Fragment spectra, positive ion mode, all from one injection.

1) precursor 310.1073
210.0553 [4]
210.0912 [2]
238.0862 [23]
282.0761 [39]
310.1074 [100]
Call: Ion formula probably C18H16NO4+. Eluted at 216 s.
Peaks: 310.1074 = precursor | 282.0761 = C16H12NO4+ loss of C2H4 | 238.0862 = C15H12NO2+ loss of C3H4O2 | 210.0912 = C14H12NO+ | 210.0553 = C13H8NO2+

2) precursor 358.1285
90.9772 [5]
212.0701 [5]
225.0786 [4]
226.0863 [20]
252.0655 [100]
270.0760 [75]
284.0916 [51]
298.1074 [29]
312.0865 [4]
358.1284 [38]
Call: C19H20NO6+; most likely C19H19NO6 as [M+H]+. No structure assigned. Eluted at 256 s.
Peaks: 358.1284 = precursor | 298.1074 = C17H16NO4+ loss of C2H4O2 | 284.0916 = C16H14NO4+ loss of C3H6O2 | 270.0760 = C15H12NO4+ loss of C4H8O2 | 252.0655 = C15H10NO3+ | 226.0863 = C14H12NO2+

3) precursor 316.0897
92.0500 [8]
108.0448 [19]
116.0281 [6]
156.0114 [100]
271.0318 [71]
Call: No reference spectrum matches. No confident formula. Precursor loses C2H7N to 271.0318. Small ions: 108.0448 C6H6NO+, 92.0500 C6H6N+. Eluted at 218 s.

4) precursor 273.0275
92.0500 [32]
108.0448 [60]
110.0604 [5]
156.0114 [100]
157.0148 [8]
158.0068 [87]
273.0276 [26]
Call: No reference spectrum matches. No confident formula. Small ions: 110.0604 C6H8NO+, 108.0448 C6H6NO+, 92.0500 C6H6N+. Eluted at 220 s.

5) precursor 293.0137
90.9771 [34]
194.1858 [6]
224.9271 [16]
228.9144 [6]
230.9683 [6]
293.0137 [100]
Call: The ion is C9H10N4NaO2S2+. Another ion of the same compound would help confirm this. Eluted at 219 s.

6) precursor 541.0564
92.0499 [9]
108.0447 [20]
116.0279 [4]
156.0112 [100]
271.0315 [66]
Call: Possibly a dimer of the ion at 271.0315. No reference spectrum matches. No confident formula. Small ions: 108.0447 C6H6NO+, 92.0499 C6H6N+. Eluted at 214 s.

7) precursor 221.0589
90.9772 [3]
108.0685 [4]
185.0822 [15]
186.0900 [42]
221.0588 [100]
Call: C10H10ClN4+; most likely C10H9ClN4 as [M+H]+. No structure assigned. Eluted at 240 s.
Candidates for C10H9ClN4 [M+H]+, with the chance of each: 4-N-(6-chloropyridazin-3-yl)benzene-1,4-diamine, Nc1ccc(Nc2ccc(Cl)nn2)cc1, p=0.22 | Nc1ccc(Nc2nccc(Cl)n2)cc1 (in silico), p=0.03 | none of these, p=0.75
Peaks: 221.0588 = precursor | 186.0900 = C10H10N4+• | 185.0822 = C10H9N4+ loss of HCl | 108.0685 = C6H8N2+•

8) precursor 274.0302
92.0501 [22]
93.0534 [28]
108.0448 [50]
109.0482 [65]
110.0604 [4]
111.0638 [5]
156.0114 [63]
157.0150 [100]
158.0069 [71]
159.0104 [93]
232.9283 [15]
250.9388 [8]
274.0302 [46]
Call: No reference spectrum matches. No confident formula. Small ions: 108.0448 C6H6NO+, 92.0501 C6H6N+. Eluted at 216 s.

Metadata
Mass spectrometer: Q Exactive
Preparation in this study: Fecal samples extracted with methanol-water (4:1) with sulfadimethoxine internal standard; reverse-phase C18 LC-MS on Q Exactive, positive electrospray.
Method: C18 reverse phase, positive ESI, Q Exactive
Run type: pooled QC
Project: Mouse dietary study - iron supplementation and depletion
